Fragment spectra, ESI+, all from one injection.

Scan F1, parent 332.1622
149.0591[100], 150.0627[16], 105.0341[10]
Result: Tentative formulas, best first: C15H27NO5P+ (50% of fragment height). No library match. tR 12.9 min.

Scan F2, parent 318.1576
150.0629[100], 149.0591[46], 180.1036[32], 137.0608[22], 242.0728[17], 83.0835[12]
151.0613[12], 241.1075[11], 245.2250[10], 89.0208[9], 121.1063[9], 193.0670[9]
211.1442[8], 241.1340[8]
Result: By mass alone: 151.0613 C6H7N4O+. Formula: undetermined. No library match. tR 4.7 min.

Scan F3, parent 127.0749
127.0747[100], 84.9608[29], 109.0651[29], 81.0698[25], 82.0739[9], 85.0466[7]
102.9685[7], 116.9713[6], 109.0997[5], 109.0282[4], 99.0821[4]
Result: Tentative composition C7H11O2+. This scan alone may not settle the call. tR 0.9 min.

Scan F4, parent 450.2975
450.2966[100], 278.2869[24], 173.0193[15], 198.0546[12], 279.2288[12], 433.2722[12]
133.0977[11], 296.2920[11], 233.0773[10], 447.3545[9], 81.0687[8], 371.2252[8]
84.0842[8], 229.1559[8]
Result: Tentative composition C22H45NO6P+. This scan alone may not settle the call. tR 5.8 min.

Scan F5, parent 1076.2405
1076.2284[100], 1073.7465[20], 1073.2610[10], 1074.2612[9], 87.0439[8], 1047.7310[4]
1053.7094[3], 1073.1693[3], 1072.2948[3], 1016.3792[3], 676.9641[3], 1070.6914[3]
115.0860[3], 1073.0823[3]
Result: By mass alone: 115.0860 C5H11N2O+, 87.0439 C4H7O2+. Formula: undetermined. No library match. tR 10.7 min.

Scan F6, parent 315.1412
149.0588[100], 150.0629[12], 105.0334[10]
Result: Tentative formulas, best first: C13H24NaO7+ (54% of fragment height). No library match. tR 12.9 min.

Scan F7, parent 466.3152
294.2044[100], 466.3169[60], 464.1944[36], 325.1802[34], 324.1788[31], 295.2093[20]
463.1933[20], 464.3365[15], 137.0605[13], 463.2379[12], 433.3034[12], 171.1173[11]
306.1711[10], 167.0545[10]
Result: Tentative composition C26H44NO6+. tR 4.7 min.

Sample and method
Species: Homo sapiens
MS platform: maXis
Material: feces
Title: Danone fermentation study
Keywords: fecal, fermentation, fermented foods
